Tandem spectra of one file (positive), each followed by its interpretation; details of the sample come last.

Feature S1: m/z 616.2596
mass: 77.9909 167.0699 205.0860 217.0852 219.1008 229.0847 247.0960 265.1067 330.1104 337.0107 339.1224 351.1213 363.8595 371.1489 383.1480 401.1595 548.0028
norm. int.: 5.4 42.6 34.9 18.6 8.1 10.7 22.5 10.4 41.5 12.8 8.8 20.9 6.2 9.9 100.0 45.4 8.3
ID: C28H42NO14+; most likely C28H38O14 as [M+NH4]+. No structure assigned. tR 190 s.

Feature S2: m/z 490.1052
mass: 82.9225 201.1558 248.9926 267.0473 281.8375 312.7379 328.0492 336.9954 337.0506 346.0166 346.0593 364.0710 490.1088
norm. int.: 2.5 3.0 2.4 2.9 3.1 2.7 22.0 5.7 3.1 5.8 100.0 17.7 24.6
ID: Ranked ion formulas (unconfirmed): C16H28NO12S2+ (79% of fragment height). tR 191 s.

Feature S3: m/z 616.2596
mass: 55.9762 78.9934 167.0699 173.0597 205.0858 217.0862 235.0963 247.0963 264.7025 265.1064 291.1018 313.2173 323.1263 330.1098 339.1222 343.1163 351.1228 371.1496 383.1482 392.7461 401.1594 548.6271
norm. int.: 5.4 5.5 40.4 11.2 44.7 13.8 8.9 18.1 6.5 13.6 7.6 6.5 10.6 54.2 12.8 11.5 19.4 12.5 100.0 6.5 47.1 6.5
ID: C28H42NO14+; most likely C28H38O14 as [M+NH4]+. No structure assigned. tR 191 s.

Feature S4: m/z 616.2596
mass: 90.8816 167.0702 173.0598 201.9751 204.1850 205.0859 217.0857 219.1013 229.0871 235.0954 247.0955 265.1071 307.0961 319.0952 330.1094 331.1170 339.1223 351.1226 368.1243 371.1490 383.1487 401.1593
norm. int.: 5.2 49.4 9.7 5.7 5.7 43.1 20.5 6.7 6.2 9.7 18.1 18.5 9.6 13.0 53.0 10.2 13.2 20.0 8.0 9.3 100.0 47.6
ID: C28H42NO14+; most likely C28H38O14 as [M+NH4]+. No structure assigned. Class: Lignan glycosides. tR 192 s.
Peak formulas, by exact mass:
  331.1170 C18H19O6+
  330.1094 C18H18O6+•
  319.0952 C20H15O4+
  307.0961 C19H15O4+
  265.1071 C14H17O5+
  247.0955 C14H15O4+
  229.0871 C14H13O3+
  219.1013 C13H15O3+
  217.0857 C13H13O3+
  205.0859 C12H13O3+
  173.0598 C11H9O2+
  167.0702 C9H11O3+

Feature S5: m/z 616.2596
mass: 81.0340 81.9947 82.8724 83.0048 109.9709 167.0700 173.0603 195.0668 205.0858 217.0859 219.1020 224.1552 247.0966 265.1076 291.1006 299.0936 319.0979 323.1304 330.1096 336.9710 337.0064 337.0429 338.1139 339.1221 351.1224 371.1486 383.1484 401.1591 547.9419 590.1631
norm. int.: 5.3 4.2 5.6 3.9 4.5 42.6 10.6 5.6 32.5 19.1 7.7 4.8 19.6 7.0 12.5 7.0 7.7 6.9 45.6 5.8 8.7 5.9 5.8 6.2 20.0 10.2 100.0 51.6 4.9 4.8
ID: C28H42NO14+; most likely C28H38O14 as [M+NH4]+. No structure assigned. Class: Lignan glycosides. tR 193 s.
Peak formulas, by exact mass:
  330.1096 C18H18O6+•
  319.0979 C20H15O4+
  291.1006 C19H15O3+
  265.1076 C14H17O5+
  247.0966 C14H15O4+
  219.1020 C13H15O3+
  217.0859 C13H13O3+
  205.0858 C12H13O3+
  173.0603 C11H9O2+
  167.0700 C9H11O3+
  81.0340 C5H5O+

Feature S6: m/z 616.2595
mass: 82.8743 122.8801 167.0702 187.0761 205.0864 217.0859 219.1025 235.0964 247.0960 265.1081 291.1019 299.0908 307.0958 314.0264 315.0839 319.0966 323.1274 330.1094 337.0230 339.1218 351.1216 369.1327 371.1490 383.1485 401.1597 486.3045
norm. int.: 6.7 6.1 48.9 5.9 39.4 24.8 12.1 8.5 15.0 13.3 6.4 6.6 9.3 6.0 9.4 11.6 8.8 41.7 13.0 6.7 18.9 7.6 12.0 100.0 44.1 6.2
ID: C28H42NO14+; most likely C28H38O14 as [M+NH4]+. No structure assigned. Class: Lignan glycosides. tR 194 s.
Peak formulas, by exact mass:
  330.1094 C18H18O6+•
  323.1274 C20H19O4+
  319.0966 C20H15O4+
  307.0958 C19H15O4+
  299.0908 C17H15O5+
  291.1019 C19H15O3+
  265.1081 C14H17O5+
  247.0960 C14H15O4+
  235.0964 C13H15O4+
  219.1025 C13H15O3+
  217.0859 C13H13O3+
  205.0864 C12H13O3+
  187.0761 C12H11O2+
  167.0702 C9H11O3+

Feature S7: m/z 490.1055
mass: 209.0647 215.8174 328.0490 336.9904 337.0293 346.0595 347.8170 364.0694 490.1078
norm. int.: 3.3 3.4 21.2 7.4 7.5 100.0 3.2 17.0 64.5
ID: Ranked ion formulas (unconfirmed): C16H28NO12S2+ (88% of fragment height). Assuming C16H28NO12S2+: peaks explained: 364.0694 C13H18NO9S+, 346.0595 C13H16NO8S+, 336.9904 C7H13O11S2+, 328.0490 C13H14NO7S+. tR 195 s.

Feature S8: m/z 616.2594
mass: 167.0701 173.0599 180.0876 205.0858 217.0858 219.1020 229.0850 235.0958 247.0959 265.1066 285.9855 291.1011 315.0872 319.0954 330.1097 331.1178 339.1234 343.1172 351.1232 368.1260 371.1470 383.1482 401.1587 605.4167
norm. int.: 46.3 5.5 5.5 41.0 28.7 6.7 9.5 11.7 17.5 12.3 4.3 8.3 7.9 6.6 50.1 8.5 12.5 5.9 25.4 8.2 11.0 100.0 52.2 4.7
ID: C28H42NO14+; most likely C28H38O14 as [M+NH4]+. No structure assigned. Class: Lignan glycosides. tR 196 s.
Peak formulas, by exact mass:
  331.1178 C18H19O6+
  330.1097 C18H18O6+•
  319.0954 C20H15O4+
  315.0872 C17H15O6+
  291.1011 C19H15O3+
  265.1066 C14H17O5+
  247.0959 C14H15O4+
  235.0958 C13H15O4+
  229.0850 C14H13O3+
  219.1020 C13H15O3+
  217.0858 C13H13O3+
  205.0858 C12H13O3+
  180.0876 C6H14NO5+
  173.0599 C11H9O2+
  167.0701 C9H11O3+

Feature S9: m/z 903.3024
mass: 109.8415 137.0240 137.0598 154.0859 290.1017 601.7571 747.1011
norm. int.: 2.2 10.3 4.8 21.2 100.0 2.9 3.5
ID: Best ion formula, uncertain: C42H51N2O20+. tR 197 s.
Peak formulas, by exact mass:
  290.1017 C15H16NO5+
  154.0859 C8H12NO2+
  137.0598 C8H9O2+
  137.0240 C7H5O3+
Possible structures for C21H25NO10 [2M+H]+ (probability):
  0.10 O=C(NCCc1ccc(O)c(O)c1)c1cc(O)ccc1OC1OC(CO)C(O)C(O)C1O (in silico)
  0.04 O=C(NCCc1ccc(OC2OC(CO)C(O)C(O)C2O)c(O)c1)c1ccc(O)c(O)c1 (in silico)
  0.86 none of these

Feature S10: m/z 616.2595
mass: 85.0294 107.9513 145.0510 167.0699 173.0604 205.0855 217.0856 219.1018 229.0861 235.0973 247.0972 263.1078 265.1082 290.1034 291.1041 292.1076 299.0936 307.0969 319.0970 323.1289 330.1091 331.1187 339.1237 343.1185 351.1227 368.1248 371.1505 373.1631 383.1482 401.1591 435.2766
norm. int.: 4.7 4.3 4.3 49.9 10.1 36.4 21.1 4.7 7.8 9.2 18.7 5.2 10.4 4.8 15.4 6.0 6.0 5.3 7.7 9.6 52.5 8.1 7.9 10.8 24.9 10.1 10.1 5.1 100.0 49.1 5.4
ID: C28H42NO14+; most likely C28H38O14 as [M+NH4]+. No structure assigned. Class: Lignan glycosides. tR 197 s.
Peak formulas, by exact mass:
  435.2766 C25H39O6+
  373.1631 C21H25O6+
  331.1187 C18H19O6+
  330.1091 C18H18O6+•
  323.1289 C20H19O4+
  319.0970 C20H15O4+
  307.0969 C19H15O4+
  291.1041 C22H13N+•
  290.1034 C15H16NO5+
  265.1082 C14H17O5+
  263.1078 C18H15O2+
  247.0972 C14H15O4+
  235.0973 C13H15O4+
  229.0861 C14H13O3+
  219.1018 C13H15O3+
  217.0856 C13H13O3+
  205.0855 C12H13O3+
  173.0604 C11H9O2+
  167.0699 C9H11O3+
  85.0294 C4H5O2+

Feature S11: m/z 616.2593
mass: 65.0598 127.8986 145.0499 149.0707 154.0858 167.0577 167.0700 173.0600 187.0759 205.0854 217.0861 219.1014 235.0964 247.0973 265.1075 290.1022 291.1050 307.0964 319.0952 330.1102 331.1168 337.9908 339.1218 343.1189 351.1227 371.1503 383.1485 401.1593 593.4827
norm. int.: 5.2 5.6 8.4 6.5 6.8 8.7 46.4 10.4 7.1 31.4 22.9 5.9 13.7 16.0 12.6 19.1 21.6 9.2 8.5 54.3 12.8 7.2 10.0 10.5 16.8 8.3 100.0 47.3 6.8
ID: Composition C28H42NO14+; not identified further. Class: Lignan glycosides. tR 198 s.
Peak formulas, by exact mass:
  331.1168 C18H19O6+
  330.1102 C18H18O6+•
  319.0952 C20H15O4+
  307.0964 C19H15O4+
  291.1050 C22H13N+•
  290.1022 C15H16NO5+
  265.1075 C14H17O5+
  247.0973 C14H15O4+
  235.0964 C13H15O4+
  219.1014 C13H15O3+
  217.0861 C13H13O3+
  205.0854 C12H13O3+
  187.0759 C12H11O2+
  173.0600 C11H9O2+
  167.0700 C9H11O3+
  154.0858 C8H12NO2+
  145.0499 C6H9O4+

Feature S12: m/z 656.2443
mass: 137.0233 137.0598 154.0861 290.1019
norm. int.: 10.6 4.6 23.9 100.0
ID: Ranked ion formulas (unconfirmed): C44H34NO5+ (81% of fragment height). tR 199 s.

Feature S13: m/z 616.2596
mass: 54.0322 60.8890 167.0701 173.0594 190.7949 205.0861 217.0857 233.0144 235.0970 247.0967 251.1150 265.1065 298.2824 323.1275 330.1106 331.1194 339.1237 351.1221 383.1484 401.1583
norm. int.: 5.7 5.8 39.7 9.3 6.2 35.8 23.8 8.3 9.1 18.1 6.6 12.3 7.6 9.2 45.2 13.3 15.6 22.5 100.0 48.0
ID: C28H42NO14+; most likely C28H38O14 as [M+NH4]+. No structure assigned. Class: Lignan glycosides. tR 200 s.
Peak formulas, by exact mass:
  331.1194 C18H19O6+
  330.1106 C18H18O6+•
  323.1275 C20H19O4+
  265.1065 C14H17O5+
  247.0967 C14H15O4+
  235.0970 C13H15O4+
  233.0144 C4H9O11+
  217.0857 C13H13O3+
  205.0861 C12H13O3+
  173.0594 C11H9O2+
  167.0701 C9H11O3+

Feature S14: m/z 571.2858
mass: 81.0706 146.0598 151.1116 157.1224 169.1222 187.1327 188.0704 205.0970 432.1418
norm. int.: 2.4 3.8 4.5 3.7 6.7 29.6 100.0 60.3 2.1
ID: Ranked ion formulas (unconfirmed): C27H43N2O11+ (87% of fragment height). tR 200 s.

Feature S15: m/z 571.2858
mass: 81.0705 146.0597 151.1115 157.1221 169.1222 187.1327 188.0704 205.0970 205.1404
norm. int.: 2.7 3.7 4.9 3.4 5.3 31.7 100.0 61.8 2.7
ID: Best ion formula, uncertain: C27H43N2O11+. Another ion of the same compound would help confirm this. tR 201 s.
Peak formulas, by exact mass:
  205.0970 C11H13N2O2+
  188.0704 C11H10NO2+
  187.1327 C10H19O3+
  169.1222 C10H17O2+
  151.1115 C10H15O+

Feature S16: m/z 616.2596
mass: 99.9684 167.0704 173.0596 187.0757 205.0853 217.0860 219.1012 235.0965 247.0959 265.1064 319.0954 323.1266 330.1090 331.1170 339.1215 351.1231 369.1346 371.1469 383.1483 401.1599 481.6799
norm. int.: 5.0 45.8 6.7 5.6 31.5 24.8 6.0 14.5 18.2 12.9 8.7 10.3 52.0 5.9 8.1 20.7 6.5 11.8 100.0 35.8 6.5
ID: C28H42NO14+; most likely C28H38O14 as [M+NH4]+. No structure assigned. Class: Lignan glycosides. tR 202 s.
Peak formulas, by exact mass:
  331.1170 C18H19O6+
  330.1090 C18H18O6+•
  323.1266 C20H19O4+
  319.0954 C20H15O4+
  265.1064 C14H17O5+
  247.0959 C14H15O4+
  235.0965 C13H15O4+
  219.1012 C13H15O3+
  217.0860 C13H13O3+
  205.0853 C12H13O3+
  187.0757 C12H11O2+
  173.0596 C11H9O2+
  167.0704 C9H11O3+

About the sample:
Sample origin: Peperomia obtusifolia
Instrument: Orbitrap Fusion
Run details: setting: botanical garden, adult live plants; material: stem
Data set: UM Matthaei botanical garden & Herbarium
